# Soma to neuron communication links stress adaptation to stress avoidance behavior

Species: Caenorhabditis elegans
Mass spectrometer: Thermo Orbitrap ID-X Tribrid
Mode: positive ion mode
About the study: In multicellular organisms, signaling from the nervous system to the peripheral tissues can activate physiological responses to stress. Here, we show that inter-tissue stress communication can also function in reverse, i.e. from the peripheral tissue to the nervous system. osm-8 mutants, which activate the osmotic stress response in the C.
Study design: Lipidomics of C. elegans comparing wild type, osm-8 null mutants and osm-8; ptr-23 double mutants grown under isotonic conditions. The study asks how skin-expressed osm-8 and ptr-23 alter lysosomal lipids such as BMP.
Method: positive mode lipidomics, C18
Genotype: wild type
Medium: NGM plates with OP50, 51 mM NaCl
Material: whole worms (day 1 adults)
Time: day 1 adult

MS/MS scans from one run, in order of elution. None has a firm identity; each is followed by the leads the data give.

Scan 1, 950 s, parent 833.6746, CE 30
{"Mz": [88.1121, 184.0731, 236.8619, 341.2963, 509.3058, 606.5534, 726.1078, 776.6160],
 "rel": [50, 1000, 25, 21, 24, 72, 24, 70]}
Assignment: Tentatively the lipid PC 38:1 (C46H90NO8P, [M+NH4]+).
Assigned peaks: 776.6160 = C43H87NO8P+; 184.0731 = C5H15NO4P+; 88.1121 = C5H14N+

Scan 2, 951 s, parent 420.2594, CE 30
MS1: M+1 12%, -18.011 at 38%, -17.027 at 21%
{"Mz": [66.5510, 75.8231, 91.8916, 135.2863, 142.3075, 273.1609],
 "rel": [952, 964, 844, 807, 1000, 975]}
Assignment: Ion formula probably C20H38NO8+. This scan alone may not settle the call. Some main peaks are unassigned, so the spectrum may be mixed.

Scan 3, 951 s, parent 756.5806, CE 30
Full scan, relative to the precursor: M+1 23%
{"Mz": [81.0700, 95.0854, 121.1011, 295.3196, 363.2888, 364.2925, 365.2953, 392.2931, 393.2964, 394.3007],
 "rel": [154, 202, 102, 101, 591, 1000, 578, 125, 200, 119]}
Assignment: Low-mass fragments fit 121.1011 C9H13+, 95.0854 C7H11+, 81.0700 C6H9+.

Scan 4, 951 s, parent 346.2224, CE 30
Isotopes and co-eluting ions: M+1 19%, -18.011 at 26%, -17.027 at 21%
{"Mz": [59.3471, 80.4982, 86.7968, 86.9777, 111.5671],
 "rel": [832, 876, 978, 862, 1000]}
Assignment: Ion formula probably C17H32NO6+. This scan alone may not settle the call. Some main peaks are unassigned, so the spectrum may be mixed.

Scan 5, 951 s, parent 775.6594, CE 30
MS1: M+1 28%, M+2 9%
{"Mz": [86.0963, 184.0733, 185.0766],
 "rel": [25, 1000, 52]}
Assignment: Tentatively the lipid SM 39:1;O2 (C44H89N2O6P, [M+H]+). What was isolated is the M+2 isotope of that ion.

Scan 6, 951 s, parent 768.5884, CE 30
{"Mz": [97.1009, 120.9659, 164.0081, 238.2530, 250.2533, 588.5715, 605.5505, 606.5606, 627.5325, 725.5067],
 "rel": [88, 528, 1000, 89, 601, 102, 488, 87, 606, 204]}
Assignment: The ion is C44H83NO7P+. This scan alone may not settle the call. The spectrum may be mixed.
Assigned peaks: 627.5325 = C41H71O4+; 606.5606 = C42H72NO+; 605.5505 = C39H73O4+; 588.5715 = C39H74NO2+; 250.2533 = C17H32N+; 238.2530 = C16H32N+; 97.1009 = C7H13+

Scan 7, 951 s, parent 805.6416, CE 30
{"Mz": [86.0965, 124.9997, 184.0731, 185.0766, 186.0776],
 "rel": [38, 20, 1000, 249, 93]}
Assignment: Ion formula probably C44H90N2O8P+. This ion alone may not settle the call. The spectrum may be mixed.
Assigned peaks: 184.0731 = C5H15NO4P+

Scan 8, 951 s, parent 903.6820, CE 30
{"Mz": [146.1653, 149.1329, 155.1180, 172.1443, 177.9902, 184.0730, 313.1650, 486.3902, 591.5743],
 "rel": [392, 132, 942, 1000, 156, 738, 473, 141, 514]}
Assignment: Low-mass fragments fit 172.1443 C8H18N3O+, 155.1180 C8H15N2O+, 146.1653 C7H20N3+. The spectrum may be mixed.

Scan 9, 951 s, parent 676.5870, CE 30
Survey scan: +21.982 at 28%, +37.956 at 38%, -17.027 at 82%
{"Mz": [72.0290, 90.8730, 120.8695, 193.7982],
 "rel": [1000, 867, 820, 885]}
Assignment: Reads as inorganic or metal-containing ion.

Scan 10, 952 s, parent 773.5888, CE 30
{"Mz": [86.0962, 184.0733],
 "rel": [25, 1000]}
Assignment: Ion formula probably C43H83NO8P+. The spectrum may be mixed.

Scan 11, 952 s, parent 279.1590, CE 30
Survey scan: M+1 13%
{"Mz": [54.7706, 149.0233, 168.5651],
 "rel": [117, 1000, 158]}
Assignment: The ion is C16H23O4+. This scan alone may not settle the call.
Assigned peaks: 149.0233 = C8H5O3+
Chance of each structure for C16H22O4 [M+H]+: Dibutyl phthalate, CCCCOC(=O)c1ccccc1C(=O)OCCCC, p=23%; Octyl hydrogen phthalate, CCCCCCCCOC(=O)c1ccccc1C(=O)O, p=5%; Diisobutyl phthalate, CC(C)COC(=O)c1ccccc1C(=O)OCC(C)C, p=5%; something else, p=67%

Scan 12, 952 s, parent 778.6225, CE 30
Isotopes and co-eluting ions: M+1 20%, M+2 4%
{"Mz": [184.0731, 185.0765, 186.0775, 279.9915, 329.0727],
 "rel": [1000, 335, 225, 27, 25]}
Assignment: Probably PC 35:0, C43H86NO8P, as [M+H]+. What was isolated is the M+2 isotope of that ion.

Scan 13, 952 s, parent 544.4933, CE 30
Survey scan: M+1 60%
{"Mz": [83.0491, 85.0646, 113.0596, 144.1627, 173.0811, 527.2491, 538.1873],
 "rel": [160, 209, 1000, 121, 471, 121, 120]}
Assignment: C32H66NO5+; most likely C32H62O5 as [M+NH4]+. No structure assigned.
Assigned peaks: 173.0811 = C8H13O4+; 113.0596 = C6H9O2+; 85.0646 = C5H9O+; 83.0491 = C5H7O+

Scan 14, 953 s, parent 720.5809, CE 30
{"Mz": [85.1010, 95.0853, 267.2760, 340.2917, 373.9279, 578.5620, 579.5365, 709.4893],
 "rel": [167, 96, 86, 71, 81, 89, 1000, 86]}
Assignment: Low-mass fragments fit 95.0853 C7H11+, 85.1010 C6H13+. The spectrum may be mixed.

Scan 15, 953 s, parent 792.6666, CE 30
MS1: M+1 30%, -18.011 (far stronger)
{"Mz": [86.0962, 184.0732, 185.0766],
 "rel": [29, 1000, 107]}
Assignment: Ion formula probably C44H92N2O7P+. What was isolated is the M+1 isotope of that ion.

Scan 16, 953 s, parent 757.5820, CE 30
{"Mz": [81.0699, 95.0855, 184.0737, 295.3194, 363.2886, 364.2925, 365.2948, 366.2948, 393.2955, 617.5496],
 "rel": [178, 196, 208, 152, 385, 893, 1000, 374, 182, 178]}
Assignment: Low-mass fragments fit 95.0855 C7H11+, 81.0699 C6H9+.

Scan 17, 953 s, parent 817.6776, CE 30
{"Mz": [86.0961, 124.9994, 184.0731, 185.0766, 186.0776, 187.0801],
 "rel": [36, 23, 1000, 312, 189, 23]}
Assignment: Tentatively the lipid PC O-38:2 (C46H90NO7P, [M+NH4]+). This scan alone may not settle the call. The spectrum may be mixed.
Assigned peaks: 184.0731 = C5H15NO4P+

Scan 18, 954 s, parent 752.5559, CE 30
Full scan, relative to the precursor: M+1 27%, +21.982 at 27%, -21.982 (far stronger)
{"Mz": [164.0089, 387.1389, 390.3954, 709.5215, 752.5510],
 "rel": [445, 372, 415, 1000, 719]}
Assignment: Ion formula probably C41H80NNaO7P+. This scan alone may not settle the call.

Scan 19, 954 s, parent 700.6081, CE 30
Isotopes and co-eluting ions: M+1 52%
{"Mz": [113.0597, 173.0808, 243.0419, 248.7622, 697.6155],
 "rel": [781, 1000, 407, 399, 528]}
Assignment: Ion formula probably C41H82NO7+.
Assigned peaks: 173.0808 = C8H13O4+; 113.0597 = C6H9O2+

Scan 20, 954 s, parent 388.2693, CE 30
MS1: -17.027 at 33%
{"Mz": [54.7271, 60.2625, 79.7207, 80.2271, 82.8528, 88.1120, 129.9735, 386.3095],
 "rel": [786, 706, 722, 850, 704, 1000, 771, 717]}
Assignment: Ion formula probably C20H38NO6+. Some main peaks are unassigned, so the spectrum may be mixed.

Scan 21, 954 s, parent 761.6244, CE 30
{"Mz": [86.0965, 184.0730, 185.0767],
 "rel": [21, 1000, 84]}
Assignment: Probably PC O-35:1, C43H86NO7P, as [M+H]+. What was isolated is the M+1 isotope of that ion. The spectrum may be mixed.

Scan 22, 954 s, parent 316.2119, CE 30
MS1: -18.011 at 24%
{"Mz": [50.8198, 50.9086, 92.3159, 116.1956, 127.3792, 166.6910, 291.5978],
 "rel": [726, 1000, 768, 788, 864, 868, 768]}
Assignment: Ion formula probably C16H30NO5+. This scan alone may not settle the call. Some main peaks are unassigned, so the spectrum may be mixed.

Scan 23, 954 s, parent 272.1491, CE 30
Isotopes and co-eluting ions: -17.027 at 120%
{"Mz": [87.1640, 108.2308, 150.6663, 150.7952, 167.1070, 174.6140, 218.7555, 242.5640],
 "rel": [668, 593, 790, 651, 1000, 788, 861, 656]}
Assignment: The ion is C13H22NO5+. This ion alone may not settle the call. Some main peaks are unassigned, so the spectrum may be mixed.

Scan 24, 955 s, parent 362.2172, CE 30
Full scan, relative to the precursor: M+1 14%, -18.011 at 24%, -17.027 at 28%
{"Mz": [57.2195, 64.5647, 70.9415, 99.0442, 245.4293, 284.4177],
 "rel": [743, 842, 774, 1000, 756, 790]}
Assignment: The ion is C17H32NO7+. This scan alone may not settle the call. Some main peaks are unassigned, so the spectrum may be mixed.

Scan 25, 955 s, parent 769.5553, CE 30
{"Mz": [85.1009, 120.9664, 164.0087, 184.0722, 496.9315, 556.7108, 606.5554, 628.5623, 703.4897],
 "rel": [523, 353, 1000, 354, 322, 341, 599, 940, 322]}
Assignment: Tentatively the lipid PE 36:1 (C41H80NO8P, [M+Na]+). What was isolated is the M+1 isotope of that ion. The spectrum may be mixed.

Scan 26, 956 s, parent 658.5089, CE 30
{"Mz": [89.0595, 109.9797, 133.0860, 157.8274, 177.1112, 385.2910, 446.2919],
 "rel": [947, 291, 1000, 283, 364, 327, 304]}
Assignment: C33H72NO11+; most likely C33H68O11 as [M+NH4]+. No structure assigned. The spectrum may be mixed.
Assigned peaks: 177.1112 = C8H17O4+; 133.0860 = C6H13O3+; 89.0595 = C4H9O2+
Chance of each structure for C33H68O11 [M+NH4]+: C13-Alcohol-10-ethoxylate, CCCCCCCCCCCCCOCCOCCOCCOCCOCCOCCOCCOCCOCCOCCO, p=22%; CCCCCCCCCCCC(C)OCCOCCOCCOCCOCCOCCOCCOCCOCCOCCO, p=20%; CC(C)CCCCCCCCCCOCCOCCOCCOCCOCCOCCOCCOCCOCCOCCO, p=5%; something else, p=53%

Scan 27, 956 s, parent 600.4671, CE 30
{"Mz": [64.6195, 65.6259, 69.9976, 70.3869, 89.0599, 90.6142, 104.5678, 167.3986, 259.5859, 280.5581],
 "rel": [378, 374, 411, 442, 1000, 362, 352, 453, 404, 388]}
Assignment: The ion is C30H66NO10+. This scan alone may not settle the call. Some main peaks are unassigned, so the spectrum may be mixed.

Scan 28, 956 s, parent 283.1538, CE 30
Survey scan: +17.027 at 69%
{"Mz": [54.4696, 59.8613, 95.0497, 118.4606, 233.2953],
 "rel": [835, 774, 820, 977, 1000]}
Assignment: Ion formula probably C15H23O5+. This scan alone may not settle the call. Some main peaks are unassigned, so the spectrum may be mixed.

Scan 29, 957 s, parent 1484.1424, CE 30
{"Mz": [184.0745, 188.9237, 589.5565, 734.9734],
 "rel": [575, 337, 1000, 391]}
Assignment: Ion formula probably C84H161N2O14P2+. This ion alone may not settle the call. Some main peaks are unassigned, so the spectrum may be mixed.

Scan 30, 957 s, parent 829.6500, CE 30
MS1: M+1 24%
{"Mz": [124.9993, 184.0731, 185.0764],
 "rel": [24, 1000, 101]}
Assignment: Ion formula probably C47H91NO8P+.

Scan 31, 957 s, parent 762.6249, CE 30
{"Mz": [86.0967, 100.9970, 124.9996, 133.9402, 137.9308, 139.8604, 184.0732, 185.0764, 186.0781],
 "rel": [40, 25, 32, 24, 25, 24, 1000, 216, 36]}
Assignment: Probably PC O-35:1, C43H86NO7P, as [M+H]+. What was isolated is the M+2 isotope of that ion.

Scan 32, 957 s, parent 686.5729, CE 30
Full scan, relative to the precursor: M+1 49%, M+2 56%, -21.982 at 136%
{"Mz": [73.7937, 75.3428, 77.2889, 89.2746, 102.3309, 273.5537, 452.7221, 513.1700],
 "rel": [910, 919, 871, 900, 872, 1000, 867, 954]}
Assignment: Ion formula probably C43H76NO5+. This scan alone may not settle the call. Some main peaks are unassigned, so the spectrum may be mixed.

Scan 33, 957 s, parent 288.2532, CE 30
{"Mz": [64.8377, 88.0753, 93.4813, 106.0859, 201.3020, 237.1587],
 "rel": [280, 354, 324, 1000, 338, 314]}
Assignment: Tentatively Lauryl diethanolamide, CCCCCCCCCCCC(=O)N(CCO)CCO or a related isomer (C16H33NO3, [M+H]+).
Assigned peaks: 106.0859 = C4H12NO2+; 88.0753 = C4H10NO+
Chance of each structure for C16H33NO3 [M+H]+: Lauryl diethanolamide, CCCCCCCCCCCC(=O)N(CCO)CCO, p=48%; something else, p=52%

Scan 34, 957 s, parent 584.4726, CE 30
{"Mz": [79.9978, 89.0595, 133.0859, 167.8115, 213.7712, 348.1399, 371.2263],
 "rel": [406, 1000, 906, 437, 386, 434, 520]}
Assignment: C30H66NO9+; most likely C30H62O9 as [M+NH4]+. No structure assigned.
Assigned peaks: 371.2263 = C16H35O9+; 133.0859 = C6H13O3+; 89.0595 = C4H9O2+
Chance of each structure for C30H62O9 [M+NH4]+: CCCCCCCCCCCCCCOCCOCCOCCOCCOCCOCCOCCOCCO, p=42%; something else, p=58%
